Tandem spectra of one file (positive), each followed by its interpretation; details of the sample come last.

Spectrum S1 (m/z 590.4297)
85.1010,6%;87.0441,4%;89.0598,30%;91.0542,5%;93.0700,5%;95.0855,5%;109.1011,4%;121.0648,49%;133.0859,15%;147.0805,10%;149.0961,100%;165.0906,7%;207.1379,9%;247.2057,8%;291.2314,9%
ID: Low-mass fragments fit 149.0961 C10H13O+, 133.0859 C6H13O3+, 121.0648 C8H9O+, 93.0700 C7H9+, 91.0542 C7H7+, 89.0598 C4H9O2+, 85.1010 C6H13+. Possible markers: 89.0598 (polyethylene glycol unit). No confident formula. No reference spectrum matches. RT 6.4 min.

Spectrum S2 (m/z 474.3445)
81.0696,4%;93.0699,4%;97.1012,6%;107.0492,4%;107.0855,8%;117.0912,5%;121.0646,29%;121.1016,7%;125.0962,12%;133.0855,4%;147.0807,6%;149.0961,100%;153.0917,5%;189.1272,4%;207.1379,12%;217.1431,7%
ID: Tentative composition C25H48NO7+. This spectrum alone may not be enough to confirm it. Confidence 0.56. RT 6.0 min.
Peak formulas, by exact mass: 217.1431: C11H21O4+ | 207.1379: C13H19O2+ | 189.1272: C13H17O+ | 153.0917: C9H13O2+ | 149.0961: C10H13O+ | 147.0807: C10H11O+ | 121.0646: C8H9O+ | 117.0912: C6H13O2+ | 107.0855: C8H11+ | 107.0492: C7H7O+ | 97.1012: C7H13+ | 93.0699: C7H9+ | 81.0696: C6H9+

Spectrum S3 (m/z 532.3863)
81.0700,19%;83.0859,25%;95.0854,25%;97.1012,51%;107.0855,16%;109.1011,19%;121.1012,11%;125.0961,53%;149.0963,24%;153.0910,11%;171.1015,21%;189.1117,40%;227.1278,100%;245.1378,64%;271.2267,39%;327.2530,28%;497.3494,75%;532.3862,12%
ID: Tentative composition C28H54NO8+. RT 6.4 min.
Peak formulas, by exact mass: 532.3862: C28H54NO8+ (precursor) | 327.2530: C19H35O4+ | 271.2267: C16H31O3+ | 245.1378: C12H21O5+ | 227.1278: C12H19O4+ | 189.1117: C9H17O4+ | 171.1015: C9H15O3+ | 153.0910: C9H13O2+ | 149.0963: C10H13O+ | 109.1011: C8H13+ | 107.0855: C8H11+ | 97.1012: C7H13+ | 95.0854: C7H11+ | 83.0859: C6H11+ | 81.0700: C6H9+

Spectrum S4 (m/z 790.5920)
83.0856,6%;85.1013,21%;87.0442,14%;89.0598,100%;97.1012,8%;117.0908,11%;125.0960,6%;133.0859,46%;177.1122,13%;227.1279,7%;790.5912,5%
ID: C39H84NO14+; most likely C39H80O14 as [M+NH4]+. No structure assigned. Confidence 0.82. RT 6.5 min.
Possible structures for C39H80O14 [M+NH4]+ (probability): CCCCCCCCCCCCCOCCOCCOCCOCCOCCOCCOCCOCCOCCOCCOCCOCCOCCO 45% | CC(C)CCCCCCCCCCOCCOCCOCCOCCOCCOCCOCCOCCOCCOCCOCCOCCOCCO 5% | not listed 50%
Peak formulas, by exact mass: 790.5912: C39H84NO14+ (precursor) | 227.1279: C12H19O4+ | 177.1122: C8H17O4+ | 133.0859: C6H13O3+ | 117.0908: C6H13O2+ | 97.1012: C7H13+ | 89.0598: C4H9O2+ | 87.0442: C4H7O2+ | 85.1013: C6H13+ | 83.0856: C6H11+

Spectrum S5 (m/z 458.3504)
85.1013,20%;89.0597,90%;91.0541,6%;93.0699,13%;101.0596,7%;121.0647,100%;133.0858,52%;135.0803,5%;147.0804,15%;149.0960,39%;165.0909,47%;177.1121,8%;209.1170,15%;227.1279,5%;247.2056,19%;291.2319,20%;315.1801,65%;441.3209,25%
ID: Low-mass fragments fit 149.0960 C10H13O+, 133.0858 C6H13O3+, 121.0647 C8H9O+, 101.0596 C5H9O2+, 93.0699 C7H9+, 91.0541 C7H7+, 89.0597 C4H9O2+, 85.1013 C6H13+. Possible markers: 133.0858 (polyethylene glycol unit), 89.0597 (polyethylene glycol unit). No confident formula. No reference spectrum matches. RT 6.5 min.

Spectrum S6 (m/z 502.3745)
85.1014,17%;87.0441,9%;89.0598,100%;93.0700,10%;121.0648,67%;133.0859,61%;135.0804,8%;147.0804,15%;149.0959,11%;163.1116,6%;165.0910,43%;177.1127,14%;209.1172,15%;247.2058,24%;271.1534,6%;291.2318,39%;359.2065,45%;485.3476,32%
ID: Tentatively CCCCCCCCCc1ccc(OCCOCCOCCOCCOCCOCCO)cc1 or a related isomer (C27H48O7, [M+NH4]+). Likely class: Benzene and substituted derivatives. Confidence 0.51. RT 6.5 min.
Possible structures for C27H48O7 [M+NH4]+ (probability): CCCCCCC(C)(C)c1ccc(OCCOCCOCCOCCOCCOCCO)cc1 21% | CCCCCCCCCc1ccc(OCCOCCOCCOCCOCCOCCO)cc1 14% | not listed 65%
Peak formulas, by exact mass: 485.3476: C27H49O7+ | 359.2065: C18H31O7+ | 271.1534: C14H23O5+ | 247.2058: C17H27O+ | 209.1172: C12H17O3+ | 165.0910: C10H13O2+ | 163.1116: C11H15O+ | 149.0959: C10H13O+ | 147.0804: C10H11O+ | 121.0648: C8H9O+ | 93.0700: C7H9+ | 87.0441: C4H7O2+ | 85.1014: C6H13+

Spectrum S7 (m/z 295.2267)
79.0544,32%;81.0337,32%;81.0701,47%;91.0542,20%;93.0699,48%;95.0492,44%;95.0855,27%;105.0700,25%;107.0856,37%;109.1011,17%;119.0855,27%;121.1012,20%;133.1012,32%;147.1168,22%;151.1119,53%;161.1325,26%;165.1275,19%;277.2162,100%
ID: C18H31O3+; most likely C18H30O3 as [M+H]+. No structure assigned. Likely class: Fatty Acyls. Confidence 0.97. RT 6.2 min.
Peak formulas, by exact mass: 277.2162: C18H29O2+ | 165.1275: C11H17O+ | 161.1325: C12H17+ | 151.1119: C10H15O+ | 147.1168: C11H15+ | 133.1012: C10H13+ | 119.0855: C9H11+ | 109.1011: C8H13+ | 107.0856: C8H11+ | 105.0700: C8H9+ | 95.0855: C7H11+ | 95.0492: C6H7O+ | 93.0699: C7H9+ | 91.0542: C7H7+ | 81.0701: C6H9+ | 81.0337: C5H5O+ | 79.0544: C6H7+

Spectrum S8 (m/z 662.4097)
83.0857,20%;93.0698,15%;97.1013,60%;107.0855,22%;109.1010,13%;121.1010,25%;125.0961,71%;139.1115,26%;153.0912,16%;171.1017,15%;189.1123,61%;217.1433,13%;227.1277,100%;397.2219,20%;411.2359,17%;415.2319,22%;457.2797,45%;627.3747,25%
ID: Tentative composition C33H60NO12+. RT 6.2 min.
Peak formulas, by exact mass: 627.3747: C33H55O11+ | 457.2797: C24H41O8+ | 415.2319: C21H35O8+ | 397.2219: C21H33O7+ | 227.1277: C12H19O4+ | 217.1433: C11H21O4+ | 189.1123: C9H17O4+ | 171.1017: C9H15O3+ | 153.0912: C9H13O2+ | 139.1115: C9H15O+ | 109.1010: C8H13+ | 107.0855: C8H11+ | 97.1013: C7H13+ | 93.0698: C7H9+ | 83.0857: C6H11+

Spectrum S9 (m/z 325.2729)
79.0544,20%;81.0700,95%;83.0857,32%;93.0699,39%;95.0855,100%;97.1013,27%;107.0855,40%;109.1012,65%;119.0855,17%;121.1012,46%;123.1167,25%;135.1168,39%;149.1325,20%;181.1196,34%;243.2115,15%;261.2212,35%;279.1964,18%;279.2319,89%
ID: C20H37O3+; most likely C20H36O3 as [M+H]+. No structure assigned. Likely class: Fatty Acyls. Confidence 0.86. RT 6.4 min.
Peak formulas, by exact mass: 279.2319: C18H31O2+ | 261.2212: C18H29O+ | 243.2115: C18H27+ | 149.1325: C11H17+ | 135.1168: C10H15+ | 123.1167: C9H15+ | 119.0855: C9H11+ | 109.1012: C8H13+ | 107.0855: C8H11+ | 97.1013: C7H13+ | 95.0855: C7H11+ | 93.0699: C7H9+ | 83.0857: C6H11+ | 81.0700: C6H9+ | 79.0544: C6H7+

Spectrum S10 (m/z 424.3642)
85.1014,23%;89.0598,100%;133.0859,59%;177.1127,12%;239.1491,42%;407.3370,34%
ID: Likely Laureth-5, CCCCCCCCCCCCOCCOCCOCCOCCOCCO or a close isomer (C22H46O6, [M+NH4]+). Likely class: Organooxygen compounds. Confidence 0.81. RT 6.3 min.
Possible structures for C22H46O6 [M+NH4]+ (probability): Laureth-5, CCCCCCCCCCCCOCCOCCOCCOCCOCCO 81% | not listed 19%
Peak formulas, by exact mass: 407.3370: C22H47O6+ | 239.1491: C10H23O6+ | 85.1014: C6H13+

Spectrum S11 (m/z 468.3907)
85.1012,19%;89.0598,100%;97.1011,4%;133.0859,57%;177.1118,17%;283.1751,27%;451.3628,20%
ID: C24H54NO7+; most likely C24H50O7 as [M+NH4]+. No structure assigned. Likely class: Organooxygen compounds. Confidence 0.83. RT 6.2 min.
Possible structures for C24H50O7 [M+NH4]+ (probability): Hexaethylene glycol monododecyl ether, CCCCCCCCCCCCOCCOCCOCCOCCOCCOCCO 38% | CCCCCCCCCCC(C)OCCOCCOCCOCCOCCOCCO (in silico) 5% | not listed 57%
Peak formulas, by exact mass: 451.3628: C24H51O7+ | 283.1751: C12H27O7+ | 97.1011: C7H13+ | 85.1012: C6H13+

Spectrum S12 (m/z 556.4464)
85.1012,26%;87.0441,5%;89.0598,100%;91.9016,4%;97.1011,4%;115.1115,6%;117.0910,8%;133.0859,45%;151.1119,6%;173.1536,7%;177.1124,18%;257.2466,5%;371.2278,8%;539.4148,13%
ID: Low-mass fragments fit 173.1536 C10H21O2+, 151.1119 C10H15O+, 133.0859 C6H13O3+, 117.0910 C6H13O2+, 115.1115 C7H15O+, 89.0598 C4H9O2+, 85.1012 C6H13+. Possible markers: 133.0859 (polyethylene glycol unit), 89.0598 (polyethylene glycol unit). No confident formula. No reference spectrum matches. RT 6.3 min.

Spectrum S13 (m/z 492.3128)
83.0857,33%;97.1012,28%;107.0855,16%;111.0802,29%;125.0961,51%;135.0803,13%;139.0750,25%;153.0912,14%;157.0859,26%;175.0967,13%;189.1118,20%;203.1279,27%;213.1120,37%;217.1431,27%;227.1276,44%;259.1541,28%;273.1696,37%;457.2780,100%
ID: Low-mass fragments fit 157.0859 C8H13O3+, 153.0912 C9H13O2+, 111.0802 C7H11O+, 107.0855 C8H11+, 97.1012 C7H13+, 83.0857 C6H11+. Formula candidates: C28H46NO4S+ (score 0.19, explains 89%). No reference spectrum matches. RT 6.0 min.

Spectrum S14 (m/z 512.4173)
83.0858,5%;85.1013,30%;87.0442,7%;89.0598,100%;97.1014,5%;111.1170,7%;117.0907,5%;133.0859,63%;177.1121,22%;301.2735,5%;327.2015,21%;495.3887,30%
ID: Tentatively Dodecylheptaglycol, CCCCCCCCCCCCOCCOCCOCCOCCOCCOCCOCCO or a related isomer (C26H54O8, [M+NH4]+). Likely class: Organooxygen compounds. Confidence 0.70. RT 6.3 min.
Possible structures for C26H54O8 [M+NH4]+ (probability): Dodecylheptaglycol, CCCCCCCCCCCCOCCOCCOCCOCCOCCOCCOCCO 70% | not listed 30%
Peak formulas, by exact mass: 495.3887: C26H55O8+ | 327.2015: C14H31O8+ | 177.1121: C8H17O4+ | 133.0859: C6H13O3+ | 117.0907: C6H13O2+ | 111.1170: C8H15+ | 97.1014: C7H13+ | 89.0598: C4H9O2+ | 87.0442: C4H7O2+ | 85.1013: C6H13+ | 83.0858: C6H11+

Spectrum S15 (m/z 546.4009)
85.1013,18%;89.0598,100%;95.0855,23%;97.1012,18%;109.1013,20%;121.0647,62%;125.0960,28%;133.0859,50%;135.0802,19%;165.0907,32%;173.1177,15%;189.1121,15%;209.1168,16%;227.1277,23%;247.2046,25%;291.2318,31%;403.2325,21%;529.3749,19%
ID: Tentatively CCCCCCCCCc1ccc(OCCOCCOCCOCCOCCOCCOCCO)cc1 or a related isomer (C29H52O8, [M+NH4]+). Confidence 0.52. RT 6.5 min.
Possible structures for C29H52O8 [M+NH4]+ (probability): CCCCCCCCCc1ccc(OCCOCCOCCOCCOCCOCCOCCO)cc1 23% | CCCCCCC(C)(C)c1ccc(OCCOCCOCCOCCOCCOCCOCCO)cc1 11% | CCCCCCCCCc1ccccc1OCCOCCOCCOCCOCCOCCOCCO 5% | CCC(C)CCC(CC)c1ccc(OCCOCCOCCOCCOCCOCCOCCO)cc1 4% | not listed 57%
Peak formulas, by exact mass: 529.3749: C29H53O8+ | 403.2325: C20H35O8+ | 291.2318: C19H31O2+ | 247.2046: C17H27O+ | 227.1277: C12H19O4+ | 209.1168: C12H17O3+ | 189.1121: C9H17O4+ | 173.1177: C9H17O3+ | 165.0907: C10H13O2+ | 121.0647: C8H9O+ | 109.1013: C8H13+ | 97.1012: C7H13+ | 95.0855: C7H11+ | 85.1013: C6H13+

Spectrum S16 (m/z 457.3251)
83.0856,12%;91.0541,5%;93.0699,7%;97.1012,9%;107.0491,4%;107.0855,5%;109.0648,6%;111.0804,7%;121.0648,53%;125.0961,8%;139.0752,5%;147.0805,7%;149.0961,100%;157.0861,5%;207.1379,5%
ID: Low-mass fragments fit 149.0961 C10H13O+, 121.0648 C8H9O+, 111.0804 C7H11O+, 109.0648 C7H9O+, 97.1012 C7H13+, 93.0699 C7H9+, 83.0856 C6H11+. No confident formula. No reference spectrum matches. RT 5.9 min.

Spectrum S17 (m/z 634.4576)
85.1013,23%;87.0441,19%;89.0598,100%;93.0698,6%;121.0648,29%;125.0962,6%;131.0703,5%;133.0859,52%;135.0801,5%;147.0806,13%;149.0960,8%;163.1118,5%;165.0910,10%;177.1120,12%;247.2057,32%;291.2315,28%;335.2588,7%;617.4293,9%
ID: Low-mass fragments fit 149.0960 C10H13O+, 133.0859 C6H13O3+, 121.0648 C8H9O+, 93.0698 C7H9+, 89.0598 C4H9O2+, 87.0441 C4H7O2+, 85.1013 C6H13+. Possible markers: 133.0859 (polyethylene glycol unit), 89.0598 (polyethylene glycol unit). No confident formula. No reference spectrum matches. RT 6.3 min.

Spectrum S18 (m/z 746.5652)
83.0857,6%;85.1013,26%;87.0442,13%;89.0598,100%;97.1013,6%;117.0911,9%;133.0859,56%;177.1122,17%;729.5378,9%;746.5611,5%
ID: Tentatively CCCCCCCCCCCCCOCCOCCOCCOCCOCCOCCOCCOCCOCCOCCOCCOCCO or a related isomer (C37H76O13, [M+NH4]+). Confidence 0.50. RT 6.4 min.
Possible structures for C37H76O13 [M+NH4]+ (probability): CCCCCCCCCCCCCOCCOCCOCCOCCOCCOCCOCCOCCOCCOCCOCCOCCO 37% | CC(C)CCCCCCCCCCOCCOCCOCCOCCOCCOCCOCCOCCOCCOCCOCCOCCO 4% | not listed 59%
Peak formulas, by exact mass: 746.5611: C37H80NO13+ (precursor) | 729.5378: C37H77O13+ | 177.1122: C8H17O4+ | 133.0859: C6H13O3+ | 117.0911: C6H13O2+ | 97.1013: C7H13+ | 89.0598: C4H9O2+ | 87.0442: C4H7O2+ | 85.1013: C6H13+ | 83.0857: C6H11+

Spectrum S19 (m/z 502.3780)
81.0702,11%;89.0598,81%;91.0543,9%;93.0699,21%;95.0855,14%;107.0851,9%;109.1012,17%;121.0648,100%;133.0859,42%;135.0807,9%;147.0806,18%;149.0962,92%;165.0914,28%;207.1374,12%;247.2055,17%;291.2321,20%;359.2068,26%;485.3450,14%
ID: Low-mass fragments fit 165.0914 C10H13O2+, 149.0962 C10H13O+, 133.0859 C6H13O3+, 121.0648 C8H9O+, 109.1012 C8H13+, 107.0851 C8H11+, 95.0855 C7H11+, 93.0699 C7H9+, 91.0543 C7H7+, 89.0598 C4H9O2+, 81.0702 C6H9+. Possible markers: 133.0859 (polyethylene glycol unit), 89.0598 (polyethylene glycol unit). No confident formula. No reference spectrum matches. RT 6.5 min.

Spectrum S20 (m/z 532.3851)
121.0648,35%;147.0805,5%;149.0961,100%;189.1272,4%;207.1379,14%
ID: Tentative composition C28H54NO8+. This scan alone may not settle the call. Confidence 0.73. RT 6.2 min.
Possible structures for C28H50O8 [M+NH4]+ (probability): CC(C)(C)CC(C)(C)c1ccc(OCCOCCOCCOCCOCCOCCOCCO)cc1 44% | not listed 56%
Peak formulas, by exact mass: 207.1379: C13H19O2+ | 189.1272: C13H17O+ | 149.0961: C10H13O+ | 147.0805: C10H11O+ | 121.0648: C8H9O+

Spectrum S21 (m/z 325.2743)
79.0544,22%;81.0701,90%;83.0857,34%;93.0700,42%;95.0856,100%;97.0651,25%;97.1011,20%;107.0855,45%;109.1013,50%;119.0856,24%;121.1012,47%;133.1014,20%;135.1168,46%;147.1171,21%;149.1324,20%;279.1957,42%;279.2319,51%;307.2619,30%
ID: C20H37O3+; most likely C20H36O3 as [M+H]+. No structure assigned. Likely class: Fatty Acyls. Confidence 0.85. RT 5.9 min.
Peak formulas, by exact mass: 307.2619: C20H35O2+ | 279.2319: C18H31O2+ | 149.1324: C11H17+ | 147.1171: C11H15+ | 135.1168: C10H15+ | 133.1014: C10H13+ | 119.0856: C9H11+ | 109.1013: C8H13+ | 107.0855: C8H11+ | 97.1011: C7H13+ | 97.0651: C6H9O+ | 95.0856: C7H11+ | 93.0700: C7H9+ | 83.0857: C6H11+ | 81.0701: C6H9+ | 79.0544: C6H7+

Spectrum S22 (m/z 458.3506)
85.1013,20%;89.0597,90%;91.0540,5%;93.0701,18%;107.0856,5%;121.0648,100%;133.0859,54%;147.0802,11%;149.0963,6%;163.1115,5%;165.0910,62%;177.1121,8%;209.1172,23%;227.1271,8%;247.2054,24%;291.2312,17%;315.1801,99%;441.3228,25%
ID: Low-mass fragments fit 149.0963 C10H13O+, 133.0859 C6H13O3+, 121.0648 C8H9O+, 93.0701 C7H9+, 89.0597 C4H9O2+, 85.1013 C6H13+. Possible markers: 133.0859 (polyethylene glycol unit), 89.0597 (polyethylene glycol unit). No confident formula. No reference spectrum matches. RT 6.4 min.

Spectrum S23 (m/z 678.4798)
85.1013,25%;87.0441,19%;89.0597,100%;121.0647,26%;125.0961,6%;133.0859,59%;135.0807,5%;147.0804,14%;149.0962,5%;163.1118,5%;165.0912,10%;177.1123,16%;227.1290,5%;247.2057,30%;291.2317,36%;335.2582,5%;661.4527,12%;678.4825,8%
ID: Tentatively CCCCCCCCCc1ccc(OCCOCCOCCOCCOCCOCCOCCOCCOCCOCCO)cc1 or a related isomer (C35H64O11, [M+NH4]+). Likely class: Phenol ethers. Confidence 0.52. RT 6.3 min.
Possible structures for C35H64O11 [M+NH4]+ (probability): CCCCCCCCCc1ccc(OCCOCCOCCOCCOCCOCCOCCOCCOCCOCCO)cc1 18% | CCCCCCC(C)(C)c1ccc(OCCOCCOCCOCCOCCOCCOCCOCCOCCOCCO)cc1 14% | CC(C)CC(C)CC(C)c1ccc(OCCOCCOCCOCCOCCOCCOCCOCCOCCOCCO)cc1 6% | not listed 62%
Peak formulas, by exact mass: 678.4825: C35H68NO11+ (precursor) | 661.4527: C35H65O11+ | 335.2582: C21H35O3+ | 291.2317: C19H31O2+ | 247.2057: C17H27O+ | 177.1123: C8H17O4+ | 165.0912: C10H13O2+ | 163.1118: C11H15O+ | 149.0962: C10H13O+ | 147.0804: C10H11O+ | 133.0859: C6H13O3+ | 121.0647: C8H9O+ | 89.0597: C4H9O2+ | 87.0441: C4H7O2+ | 85.1013: C6H13+

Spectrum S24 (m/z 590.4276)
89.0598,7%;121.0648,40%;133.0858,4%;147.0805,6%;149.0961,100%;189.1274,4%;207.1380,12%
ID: C31H60NO9+; most likely C31H56O9 as [M+NH4]+. No structure assigned. Confidence 0.71. RT 6.5 min.
Possible structures for C31H56O9 [M+NH4]+ (probability): CCCCCCCCCc1ccc(OCCOCCOCCOCCOCCOCCOCCOCCO)cc1 27% | CCCCCCCCCc1ccccc1OCCOCCOCCOCCOCCOCCOCCOCCO 5% | CCCCCCC(C)(C)c1ccc(OCCOCCOCCOCCOCCOCCOCCOCCO)cc1 4% | not listed 64%
Peak formulas, by exact mass: 207.1380: C13H19O2+ | 189.1274: C13H17O+ | 149.0961: C10H13O+ | 147.0805: C10H11O+ | 121.0648: C8H9O+

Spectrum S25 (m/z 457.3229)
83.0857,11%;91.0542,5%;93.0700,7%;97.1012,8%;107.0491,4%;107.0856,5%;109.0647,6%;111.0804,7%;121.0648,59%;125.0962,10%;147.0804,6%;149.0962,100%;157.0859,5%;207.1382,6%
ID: Low-mass fragments fit 149.0962 C10H13O+, 121.0648 C8H9O+, 111.0804 C7H11O+, 109.0647 C7H9O+, 107.0856 C8H11+, 97.1012 C7H13+, 93.0700 C7H9+, 83.0857 C6H11+. No confident formula. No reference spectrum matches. RT 5.9 min.

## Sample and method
Study organism: Homo sapiens
Instrument: Q Exactive
Preparation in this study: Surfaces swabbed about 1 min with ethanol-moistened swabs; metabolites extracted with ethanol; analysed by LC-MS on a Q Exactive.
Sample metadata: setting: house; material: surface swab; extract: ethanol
Project: Homechem LCMS data
